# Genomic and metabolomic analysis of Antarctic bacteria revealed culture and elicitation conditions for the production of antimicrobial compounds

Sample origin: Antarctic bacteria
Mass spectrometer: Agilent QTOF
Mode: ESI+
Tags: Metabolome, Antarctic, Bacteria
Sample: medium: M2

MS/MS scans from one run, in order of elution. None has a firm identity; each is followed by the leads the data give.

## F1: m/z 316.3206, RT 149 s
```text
[51.0200 17]
[55.0400 32]
[57.0704 100] [C4H9+]
[70.0639 74]
[71.0687 34]
[80.0499 35]
[88.0742 30]
[102.0362 16]
[138.9662 18]
[167.0706 20]
```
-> Best ion formula, uncertain: C19H42NO2+. Likely class: Fatty Acyls.

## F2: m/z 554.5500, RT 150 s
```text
[55.0521 13]
[57.0690 100] [C4H9+]
[58.0644 5]
[70.0644 33]
[71.0841 23] [C5H11+]
[85.0988 9]
[88.0757 27]
[95.0845 9] [C7H11+]
[102.0889 7]
[158.9028 5]
```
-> Best ion formula, uncertain: C35H72NO3+.

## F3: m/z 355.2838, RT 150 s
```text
[53.0386 12] [C4H5+]
[55.0541 100] [C4H7+]
[57.0328 25] [C3H5O+]
[57.0693 38] [C4H9+]
[65.0364 13]
[67.0533 40] [C5H7+]
[69.0681 11] [C5H9+]
[71.0828 12]
[79.0518 19]
[81.0707 13] [C6H9+]
```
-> C21H39O4+; most likely C21H38O4 as [M+H]+. No structure assigned.

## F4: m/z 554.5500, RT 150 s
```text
[55.0535 8] [C4H7+]
[57.0693 100] [C4H9+]
[58.0746 6]
[69.0701 5] [C5H9+]
[70.0637 30]
[71.0851 24] [C5H11+]
[85.1003 9] [C6H13+]
[88.0742 48]
[95.0841 7] [C7H11+]
[102.0893 7]
```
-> Best ion formula, uncertain: C35H72NO3+.

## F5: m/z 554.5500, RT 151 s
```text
[55.0533 14] [C4H7+]
[57.0698 100] [C4H9+]
[70.0647 31]
[71.0856 32] [C5H11+]
[73.0279 8] [C3H5O2+]
[85.0998 6] [C6H13+]
[88.0762 37]
[95.0856 5] [C7H11+]
[102.0891 9]
[106.0813 7]
```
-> Best ion formula, uncertain: C35H72NO3+.

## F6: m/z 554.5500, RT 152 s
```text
[55.0533 11] [C4H7+]
[57.0692 100] [C4H9+]
[58.0726 12]
[67.0541 6] [C5H7+]
[70.0643 34]
[71.0843 22] [C5H11+]
[83.0827 6]
[88.0754 22]
[102.0912 8]
[311.2831 8]
```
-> Best ion formula, uncertain: C35H72NO3+.

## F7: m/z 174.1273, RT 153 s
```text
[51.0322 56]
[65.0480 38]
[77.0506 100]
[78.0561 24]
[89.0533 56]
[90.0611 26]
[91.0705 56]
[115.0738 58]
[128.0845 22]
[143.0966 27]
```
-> Composition C12H16N+; not identified further. A better scan would help confirm this. Some main peaks are unassigned, so the spectrum may be mixed.

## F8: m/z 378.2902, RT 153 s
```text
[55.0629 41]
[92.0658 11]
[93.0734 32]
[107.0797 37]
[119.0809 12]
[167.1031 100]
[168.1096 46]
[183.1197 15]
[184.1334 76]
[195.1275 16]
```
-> By mass alone: 107.0797 C3H11N2O2+. Formula: undetermined. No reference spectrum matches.

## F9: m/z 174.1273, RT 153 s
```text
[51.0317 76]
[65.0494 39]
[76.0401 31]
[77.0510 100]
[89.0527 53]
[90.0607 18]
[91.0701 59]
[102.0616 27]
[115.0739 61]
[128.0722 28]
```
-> Composition C12H16N+; not identified further. A better scan would help confirm this. Some main peaks are unassigned, so the spectrum may be mixed.

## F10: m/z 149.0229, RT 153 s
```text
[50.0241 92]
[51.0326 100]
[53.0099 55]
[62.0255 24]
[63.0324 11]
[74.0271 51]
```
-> Best ion formula, uncertain: C8H5O3+. Some main peaks are unassigned, so the spectrum may be mixed.

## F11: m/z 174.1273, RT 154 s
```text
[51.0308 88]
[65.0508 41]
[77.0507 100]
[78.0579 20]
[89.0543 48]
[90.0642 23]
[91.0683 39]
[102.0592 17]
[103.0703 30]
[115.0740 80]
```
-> Composition C12H16N+; not identified further. A better scan would help confirm this. Some main peaks are unassigned, so the spectrum may be mixed.

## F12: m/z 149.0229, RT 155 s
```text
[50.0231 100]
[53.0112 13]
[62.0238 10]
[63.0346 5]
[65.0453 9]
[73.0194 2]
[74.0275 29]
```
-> Best ion formula, uncertain: C8H5O3+. Some main peaks are unassigned, so the spectrum may be mixed.

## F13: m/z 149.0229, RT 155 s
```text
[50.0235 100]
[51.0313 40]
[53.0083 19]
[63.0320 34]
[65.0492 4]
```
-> Best ion formula, uncertain: C8H5O3+. A better scan would help confirm this. Some main peaks are unassigned, so the spectrum may be mixed.

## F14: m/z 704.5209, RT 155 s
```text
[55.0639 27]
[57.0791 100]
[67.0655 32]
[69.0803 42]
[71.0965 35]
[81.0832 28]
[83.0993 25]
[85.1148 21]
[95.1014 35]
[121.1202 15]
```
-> Composition C38H75NO8P+; not identified further. A better scan would help confirm this. Some main peaks are unassigned, so the spectrum may be mixed.

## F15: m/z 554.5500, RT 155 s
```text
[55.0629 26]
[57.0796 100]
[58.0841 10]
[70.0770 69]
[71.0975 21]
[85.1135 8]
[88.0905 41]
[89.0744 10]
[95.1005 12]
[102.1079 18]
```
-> Best ion formula, uncertain: C35H72NO3+. A better scan would help confirm this. Some main peaks are unassigned, so the spectrum may be mixed.

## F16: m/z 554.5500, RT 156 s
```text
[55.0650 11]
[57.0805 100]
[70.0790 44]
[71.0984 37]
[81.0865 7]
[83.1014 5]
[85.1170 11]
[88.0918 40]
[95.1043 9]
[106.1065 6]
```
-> Best ion formula, uncertain: C35H72NO3+. A better scan would help confirm this. Some main peaks are unassigned, so the spectrum may be mixed.

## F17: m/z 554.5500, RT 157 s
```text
[55.0532 10] [C4H7+]
[57.0697 100] [C4H9+]
[58.0646 9]
[70.0640 30]
[71.0845 27] [C5H11+]
[73.0268 6] [C3H5O2+]
[81.0689 4] [C6H9+]
[88.0749 26]
[89.0566 5]
[102.0900 6]
```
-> Best ion formula, uncertain: C35H72NO3+.

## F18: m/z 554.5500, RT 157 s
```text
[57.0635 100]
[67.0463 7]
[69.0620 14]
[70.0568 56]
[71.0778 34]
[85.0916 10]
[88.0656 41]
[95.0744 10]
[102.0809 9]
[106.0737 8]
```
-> Best ion formula, uncertain: C35H72NO3+. A better scan would help confirm this. Some main peaks are unassigned, so the spectrum may be mixed.

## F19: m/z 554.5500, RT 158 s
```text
[55.0532 11] [C4H7+]
[57.0698 100] [C4H9+]
[69.0690 8] [C5H9+]
[70.0646 50]
[71.0856 38] [C5H11+]
[81.0682 14] [C6H9+]
[83.0848 13] [C6H11+]
[88.0750 60]
[102.0924 10]
[106.0850 11]
```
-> Best ion formula, uncertain: C35H72NO3+.

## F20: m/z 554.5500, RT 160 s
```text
[55.0533 16] [C4H7+]
[57.0696 100] [C4H9+]
[69.0676 23]
[70.0650 62]
[71.0845 32] [C5H11+]
[81.0693 10] [C6H9+]
[83.0850 8] [C6H11+]
[88.0753 52]
[102.0893 12]
[106.0876 8]
```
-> Best ion formula, uncertain: C35H72NO3+.

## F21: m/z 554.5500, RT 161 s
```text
[55.0539 23] [C4H7+]
[57.0694 100] [C4H9+]
[67.0531 14] [C5H7+]
[69.0690 14] [C5H9+]
[70.0639 51]
[71.0848 30] [C5H11+]
[73.0272 8] [C3H5O2+]
[81.0708 10] [C6H9+]
[88.0749 67]
[102.0882 7]
```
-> Best ion formula, uncertain: C35H72NO3+.

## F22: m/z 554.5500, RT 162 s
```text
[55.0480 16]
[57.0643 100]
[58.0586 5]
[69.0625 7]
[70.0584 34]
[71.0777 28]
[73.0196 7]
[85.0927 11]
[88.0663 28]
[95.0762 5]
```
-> Best ion formula, uncertain: C35H72NO3+. A better scan would help confirm this. Some main peaks are unassigned, so the spectrum may be mixed.

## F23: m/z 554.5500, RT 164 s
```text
[57.0698 100] [C4H9+]
[67.0543 9] [C5H7+]
[69.0678 7]
[70.0646 28]
[71.0848 36] [C5H11+]
[85.1018 10] [C6H13+]
[88.0747 33]
[95.0857 10] [C7H11+]
[102.0915 12]
[106.0857 8]
```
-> Best ion formula, uncertain: C35H72NO3+.

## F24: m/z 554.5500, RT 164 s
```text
[55.0541 28] [C4H7+]
[57.0692 100] [C4H9+]
[58.0626 8]
[58.0717 11]
[67.0528 6] [C5H7+]
[70.0643 51]
[71.0854 24] [C5H11+]
[85.0990 14]
[88.0761 23]
[95.0838 7] [C7H11+]
```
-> Best ion formula, uncertain: C35H72NO3+.

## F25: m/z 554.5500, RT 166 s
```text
[55.0550 13] [C4H7+]
[57.0695 100] [C4H9+]
[67.0545 11] [C5H7+]
[69.0687 10] [C5H9+]
[70.0639 34]
[71.0850 43] [C5H11+]
[85.1001 5] [C6H13+]
[88.0750 22]
[89.0776 5]
[106.0865 5]
```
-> Best ion formula, uncertain: C35H72NO3+.

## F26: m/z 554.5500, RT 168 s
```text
[55.0543 8] [C4H7+]
[57.0699 100] [C4H9+]
[58.0641 7]
[58.0723 6]
[69.0671 8]
[70.0648 38]
[71.0850 35] [C5H11+]
[85.0993 8] [C6H13+]
[88.0753 38]
[102.0907 11]
```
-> Best ion formula, uncertain: C35H72NO3+.

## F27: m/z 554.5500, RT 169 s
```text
[55.0534 6] [C4H7+]
[57.0696 100] [C4H9+]
[67.0540 7] [C5H7+]
[70.0643 34]
[71.0671 6]
[71.0840 17] [C5H11+]
[73.0323 5]
[88.0751 45]
[95.0858 5] [C7H11+]
[102.0906 6]
```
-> Best ion formula, uncertain: C35H72NO3+.

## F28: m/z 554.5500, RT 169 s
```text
[55.0539 8] [C4H7+]
[57.0696 100] [C4H9+]
[70.0639 52]
[71.0675 7]
[71.0845 20] [C5H11+]
[73.0260 6]
[85.1001 12] [C6H13+]
[88.0758 32]
[102.0914 8]
[109.1008 5] [C8H13+]
```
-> Best ion formula, uncertain: C35H72NO3+.

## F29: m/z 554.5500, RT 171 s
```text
[55.0534 11] [C4H7+]
[57.0697 100] [C4H9+]
[69.0690 5] [C5H9+]
[70.0646 29]
[71.0847 36] [C5H11+]
[85.0998 9] [C6H13+]
[88.0748 40]
[95.0849 6] [C7H11+]
[102.0914 7]
[106.0853 5]
```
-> Best ion formula, uncertain: C35H72NO3+.

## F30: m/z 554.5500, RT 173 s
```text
[55.0538 12] [C4H7+]
[57.0697 100] [C4H9+]
[70.0645 49]
[71.0844 22] [C5H11+]
[72.0873 6]
[85.0989 7]
[88.0763 27]
[95.0850 9] [C7H11+]
[102.0886 9]
[106.0843 10]
```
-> Best ion formula, uncertain: C35H72NO3+.
